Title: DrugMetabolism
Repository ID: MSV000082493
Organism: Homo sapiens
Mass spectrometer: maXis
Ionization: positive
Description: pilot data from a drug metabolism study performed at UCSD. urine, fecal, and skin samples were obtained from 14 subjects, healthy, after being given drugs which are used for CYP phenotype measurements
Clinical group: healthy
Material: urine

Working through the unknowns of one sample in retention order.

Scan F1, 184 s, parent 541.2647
347.2216; 100 <C21H31O4+> / 365.2328; 56 <C21H33O5+> / 329.2138; 44 / 348.2249; 19 / 366.2411; 14 / 330.2162; 11 / 311.2021; 10 / 269.1953; 6 / 225.1654; 6 / 349.2262; 5 / 317.2100; 5 <C20H29O3+> / 141.0163; 5 <C6H5O4+> / 161.0967; 5 <C11H13O+> / 335.2230; 4 <C20H31O4+> / 331.2190; 3 / 293.1910; 3
Call: [M+H]+ of C27H40O11; a weak lead is CC12CCC(OC3OC(C(=O)O)C(O)C(O)C3O)CC1CCC1C2C(=O)CC2(C)C1CCC2(O)C(=O)CO or something close to it. Estimated probability 0.50.
Chance of each structure for C27H40O11 [M+H]+: CC12CCC(OC3OC(C(=O)O)C(O)C(O)C3O)CC1CCC1C2C(=O)CC2(C)C1CCC2(O)C(=O)CO 0.39 | CC12CCC(O)CC1CCC1C2C(=O)CC2(C)C1CCC2(O)C(=O)COC1OC(C(=O)O)C(O)C(O)C1O 0.25 | not listed 0.36

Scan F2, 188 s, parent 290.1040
201.0543; 100 <C12H9O3+> / 288.2160; 26 / 202.0586; 20 / 290.1006; 8 <precursor> / 171.0473; 7 / 203.0592; 5 / 94.0284; 4 <C5H4NO+> / 85.0259; 3 / 173.0622; 3 / 135.0437; 3
Call: Tentative composition C15H16NO5+. Estimated probability 0.64.

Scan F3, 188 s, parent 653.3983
337.1064; 100 <C20H17O5+> / 204.0888; 46 / 222.1013; 16 / 186.0753; 10 <C8H12NO4+> / 338.1078; 10 / 138.0543; 8 <C7H8NO2+> / 340.1299; 6 <C23H18NO2+> / 602.6071; 5 / 413.1666; 5 / 582.9971; 5 / 414.3049; 4 / 446.0876; 4 / 343.1510; 4 / 447.2876; 4 / 551.9960; 4 / 583.9562; 4 / 339.1160; 3 / 243.2100; 3 / 315.0261; 3 / 400.1656; 3 / 455.9305; 3 / 204.0539; 3 / 336.6628; 3 / 365.1311; 3 / 450.2987; 3
Call: Ion C34H57N2O10+, likely [M+H]+ of C34H56N2O10; structure open. This scan alone may not settle the call. Estimated probability 0.83.
Chance of each structure for C34H56N2O10 [M+H]+: CC(=O)NC1C(OC2CC3CC(O)CCC3(C)C3CCC4(C)C(C(C)CCC(=O)NCC(=O)O)CCC4C23)OC(CO)C(O)C1O 0.25 | CC(=O)NC1C(OC2CCC3(C)C(C2)CC(O)C2C3CCC3(C)C(C(C)CCC(=O)NCC(=O)O)CCC23)OC(CO)C(O)C1O 0.19 | CC(=O)NC1C(OC2CCC3(C)C(CCC4C3CC(O)C3(C)C(C(C)CCC(=O)NCC(=O)O)CCC43)C2)OC(CO)C(O)C1O 0.06 | not listed 0.50

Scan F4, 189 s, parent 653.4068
337.1091; 100 / 338.1057; 41 <C12H20NO10+> / 222.0907; 17 <C15H12NO+> / 204.0916; 10 / 595.0827; 10 / 138.0552; 9 <C7H8NO2+> / 160.0299; 8 / 517.9986; 8 / 595.2227; 8 / 629.1836; 7 / 126.0525; 7 / 259.2019; 7 / 455.0578; 7 / 524.0491; 7 / 259.1395; 6 / 341.2240; 6 / 370.9666; 6 / 470.1462; 6 / 505.0901; 6 / 566.7777; 6 / 339.1100; 6 / 495.9765; 6 / 573.1899; 6 / 306.8646; 6 / 556.0815; 6 / 490.0702; 6 / 620.2526; 6 / 421.2797; 5 <C21H41O8+>
Call: Ion C34H57N2O10+, likely [M+H]+ of C34H56N2O10; structure open. This scan alone may not settle the call. Estimated probability 0.76.
Chance of each structure for C34H56N2O10 [M+H]+: CC(=O)NC1C(OC2CC3CC(O)CCC3(C)C3CCC4(C)C(C(C)CCC(=O)NCC(=O)O)CCC4C23)OC(CO)C(O)C1O 0.23 | CC(=O)NC1C(OC2CCC3(C)C(C2)CC(O)C2C3CCC3(C)C(C(C)CCC(=O)NCC(=O)O)CCC23)OC(CO)C(O)C1O 0.17 | CC(=O)NC1C(OC2CCC3(C)C(CCC4C3CC(O)C3(C)C(C(C)CCC(=O)NCC(=O)O)CCC43)C2)OC(CO)C(O)C1O 0.06 | not listed 0.54

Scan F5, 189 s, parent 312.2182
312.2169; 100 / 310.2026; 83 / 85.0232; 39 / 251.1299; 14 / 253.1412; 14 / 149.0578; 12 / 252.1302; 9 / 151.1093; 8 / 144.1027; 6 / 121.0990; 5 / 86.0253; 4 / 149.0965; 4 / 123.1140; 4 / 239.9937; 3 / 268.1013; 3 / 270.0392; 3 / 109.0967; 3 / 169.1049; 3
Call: Composition C17H30NO4+; not identified further.

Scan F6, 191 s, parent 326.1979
326.1979; 100 <precursor> / 267.1217; 27 <C14H19O5+> / 183.1032; 20 / 165.0914; 12 <C10H13O2+> / 85.0242; 9 / 309.2090; 3 / 86.0202; 3 / 160.0587; 3 <C6H10NO4+> / 321.0807; 3 / 128.1095; 2 / 222.0989; 2 / 293.0721; 2 / 197.1201; 2 / 282.1545; 2 / 152.9940; 2 / 272.0649; 2 / 279.0352; 2 / 228.0721; 2 / 309.1728; 2 / 237.0659; 2 / 310.9142; 2 / 265.1101; 2 / 270.8218; 2 / 165.0497; 2 / 129.0489; 2 / 288.2239; 2 / 260.1750; 2 / 266.8253; 2
Call: Tentative composition C17H28NO5+. This scan alone may not settle the call. Estimated probability 0.81.

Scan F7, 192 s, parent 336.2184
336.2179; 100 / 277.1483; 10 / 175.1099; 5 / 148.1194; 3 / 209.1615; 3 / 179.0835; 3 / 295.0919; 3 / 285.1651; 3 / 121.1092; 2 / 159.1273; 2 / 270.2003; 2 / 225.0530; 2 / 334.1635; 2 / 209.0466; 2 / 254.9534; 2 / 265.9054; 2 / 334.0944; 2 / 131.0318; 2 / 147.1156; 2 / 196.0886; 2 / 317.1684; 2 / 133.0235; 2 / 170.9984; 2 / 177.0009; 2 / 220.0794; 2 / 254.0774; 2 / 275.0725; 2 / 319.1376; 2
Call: Composition C19H30NO4+; not identified further. This scan alone may not settle the call.

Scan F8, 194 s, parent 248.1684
231.1418; 100 <C12H23O2S+> / 153.1246; 26 / 135.1134; 18 / 171.1365; 17 <C10H19O2+> / 232.1464; 10 / 248.1709; 10 / 136.1166; 5 / 154.1282; 4 / 143.0889; 3
Call: Tentative composition C12H26NO2S+. Another ion of the same compound would help confirm this. Estimated probability 0.79.

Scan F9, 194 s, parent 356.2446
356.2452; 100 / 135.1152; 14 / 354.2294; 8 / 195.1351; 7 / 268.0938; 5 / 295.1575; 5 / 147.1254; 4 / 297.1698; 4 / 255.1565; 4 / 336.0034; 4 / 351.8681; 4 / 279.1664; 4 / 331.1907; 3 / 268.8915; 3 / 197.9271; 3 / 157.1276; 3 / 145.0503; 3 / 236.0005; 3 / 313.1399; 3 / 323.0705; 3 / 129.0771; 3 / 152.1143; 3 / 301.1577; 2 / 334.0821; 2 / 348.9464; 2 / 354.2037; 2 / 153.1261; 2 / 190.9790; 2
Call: Tentative composition C19H34NO5+. This scan alone may not settle the call.

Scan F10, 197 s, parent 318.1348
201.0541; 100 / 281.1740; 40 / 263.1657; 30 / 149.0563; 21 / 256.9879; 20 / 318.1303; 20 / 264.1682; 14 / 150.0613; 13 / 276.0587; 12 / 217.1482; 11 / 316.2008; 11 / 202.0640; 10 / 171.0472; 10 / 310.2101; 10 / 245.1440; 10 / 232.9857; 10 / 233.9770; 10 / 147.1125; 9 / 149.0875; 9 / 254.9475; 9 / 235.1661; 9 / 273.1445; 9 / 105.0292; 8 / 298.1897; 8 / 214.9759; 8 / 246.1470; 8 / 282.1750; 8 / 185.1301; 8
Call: Tentative composition C17H20NO5+. This scan alone may not settle the call. Much of the strong signal is not assigned to this ion.

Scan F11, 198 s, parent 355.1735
355.1741; 100 <precursor> / 199.0216; 64 <C6H8NaO6+> / 217.0306; 26 <C6H10NaO7+> / 181.0092; 9 <C6H6NaO5+> / 163.0011; 7 / 83.0795; 7 / 96.9856; 3 / 153.1230; 3 / 157.0085; 2 / 319.1544; 2 / 329.4007; 2
Call: Ion C16H28NaO7+, likely [M+Na]+ of C16H28O7; structure open. Estimated probability 0.81.
Chance of each structure for C16H28O7 [M+Na]+: CC1CCC(C(C)C)C(OC2OC(C(=O)O)C(O)C(O)C2O)C1 0.32 | not listed 0.68

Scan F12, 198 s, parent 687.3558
355.1738; 100 / 356.1753; 18 / 199.0209; 15 / 217.0298; 5 <C6H10NaO7+> / 83.0802; 4 / 357.1797; 4 / 565.1782; 4
Call: Tentative composition C32H56NaO14+. Estimated probability 0.86.

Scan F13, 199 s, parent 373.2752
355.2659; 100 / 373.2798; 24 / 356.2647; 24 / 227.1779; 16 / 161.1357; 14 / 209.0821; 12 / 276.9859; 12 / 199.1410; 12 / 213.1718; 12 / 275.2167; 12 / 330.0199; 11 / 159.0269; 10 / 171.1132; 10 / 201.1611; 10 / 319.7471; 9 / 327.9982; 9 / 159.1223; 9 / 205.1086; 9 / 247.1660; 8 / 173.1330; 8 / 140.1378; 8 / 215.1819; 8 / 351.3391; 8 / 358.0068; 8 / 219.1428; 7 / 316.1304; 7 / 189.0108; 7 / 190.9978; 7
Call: Tentative composition C24H37O3+.

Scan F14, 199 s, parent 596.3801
204.0857; 100 <C8H14NO5+> / 222.0953; 29 <C8H16NO6+> / 186.0746; 18 <C8H12NO4+> / 168.0666; 9 / 357.2838; 8 / 187.1481; 8 <C14H19+> / 205.0928; 7 / 144.0611; 6 / 138.0562; 5 / 147.1131; 5 / 221.1291; 5 <C17H17+> / 392.0870; 5 / 344.9065; 4 / 337.0884; 4 / 481.0598; 4 / 261.1154; 4 / 127.0563; 4 / 207.1355; 4 / 543.5693; 4 / 141.0156; 4 / 161.1453; 4 / 188.9330; 4 / 551.0721; 4 / 280.1816; 3 / 431.1626; 3 / 557.0571; 3 / 410.8185; 3 / 554.2316; 3
Call: [M+H]+ of C32H53NO9; a weak lead is CC(=O)NC1C(OC2CCC3(C)C(C2)C(O)CC2C4CCC(C(C)CCC(=O)O)C4(C)CCC23)OC(CO)C(O)C1O or something close to it. Estimated probability 0.52.
Chance of each structure for C32H53NO9 [M+H]+: CC(=O)NC1C(OC2CC3C4CCC(C(C)CCC(=O)O)C4(C)CCC3C3(C)CCC(O)CC23)OC(CO)C(O)C1O 0.17 | CC(=O)NC1C(OC2CCC3(C)C(CCC4C3CC(O)C3(C)C(C(C)CCC(=O)O)CCC43)C2)OC(CO)C(O)C1O 0.17 | CC(=O)NC1C(OC2CCC3(C)C(C2)CC(O)C2C3CCC3(C)C(C(C)CCC(=O)O)CCC23)OC(CO)C(O)C1O 0.10 | CC(=O)NC1C(OC2CCC3(C)C(C2)C(O)CC2C4CCC(C(C)CCC(=O)O)C4(C)CCC23)OC(CO)C(O)C1O 0.08 | CC(=O)NC1C(OC2CC3CC(O)CCC3(C)C3CCC4(C)C(C(C)CCC(=O)O)CCC4C23)OC(CO)C(O)C1O 0.07 | not listed 0.41

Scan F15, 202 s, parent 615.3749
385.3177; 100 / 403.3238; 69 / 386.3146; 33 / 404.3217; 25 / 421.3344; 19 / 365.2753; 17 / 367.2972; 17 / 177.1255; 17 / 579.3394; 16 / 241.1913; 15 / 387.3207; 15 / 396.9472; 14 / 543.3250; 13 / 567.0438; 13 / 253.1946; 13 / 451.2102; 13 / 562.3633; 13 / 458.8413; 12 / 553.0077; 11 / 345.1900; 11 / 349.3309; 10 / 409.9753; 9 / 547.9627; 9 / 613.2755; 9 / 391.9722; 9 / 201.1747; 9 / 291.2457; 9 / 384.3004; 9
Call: Composition C32H55O11+; not identified further. This scan alone may not settle the call.

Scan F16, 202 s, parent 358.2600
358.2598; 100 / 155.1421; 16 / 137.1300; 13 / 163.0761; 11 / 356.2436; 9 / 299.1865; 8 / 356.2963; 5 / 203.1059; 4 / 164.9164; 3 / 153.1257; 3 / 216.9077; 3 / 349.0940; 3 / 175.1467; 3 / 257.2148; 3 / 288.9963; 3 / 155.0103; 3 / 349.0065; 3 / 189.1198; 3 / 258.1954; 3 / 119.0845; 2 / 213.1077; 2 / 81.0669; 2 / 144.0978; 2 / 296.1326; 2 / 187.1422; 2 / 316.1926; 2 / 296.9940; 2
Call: Tentative composition C19H36NO5+. This scan alone may not settle the call.

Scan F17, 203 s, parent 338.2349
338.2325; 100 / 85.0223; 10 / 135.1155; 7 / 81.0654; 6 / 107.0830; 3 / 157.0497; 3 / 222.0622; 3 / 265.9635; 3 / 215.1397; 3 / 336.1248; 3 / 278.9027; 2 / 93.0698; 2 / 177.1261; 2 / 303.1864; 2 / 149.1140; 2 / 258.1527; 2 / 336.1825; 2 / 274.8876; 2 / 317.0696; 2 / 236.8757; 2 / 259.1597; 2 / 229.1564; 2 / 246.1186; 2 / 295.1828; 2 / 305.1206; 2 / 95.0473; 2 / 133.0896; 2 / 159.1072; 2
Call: Tentative composition C19H32NO4+. This scan alone may not settle the call.

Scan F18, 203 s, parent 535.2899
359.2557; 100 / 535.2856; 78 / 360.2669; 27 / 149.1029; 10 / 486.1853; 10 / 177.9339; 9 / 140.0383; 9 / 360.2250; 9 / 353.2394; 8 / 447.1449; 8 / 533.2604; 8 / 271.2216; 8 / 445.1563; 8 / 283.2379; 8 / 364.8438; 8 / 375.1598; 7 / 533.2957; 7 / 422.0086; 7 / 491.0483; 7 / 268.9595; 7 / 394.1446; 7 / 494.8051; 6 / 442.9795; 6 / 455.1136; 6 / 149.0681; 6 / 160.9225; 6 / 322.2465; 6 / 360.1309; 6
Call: Tentative composition C27H44NaO9+. This scan alone may not settle the call. Estimated probability 0.72.

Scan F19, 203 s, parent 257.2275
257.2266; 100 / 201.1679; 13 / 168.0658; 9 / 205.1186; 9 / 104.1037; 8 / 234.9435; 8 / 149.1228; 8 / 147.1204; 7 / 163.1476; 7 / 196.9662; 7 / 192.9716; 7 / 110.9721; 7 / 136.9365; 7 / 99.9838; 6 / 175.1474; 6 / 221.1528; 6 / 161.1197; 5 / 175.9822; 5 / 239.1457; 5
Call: Tentative composition C19H29+. This scan alone may not settle the call.
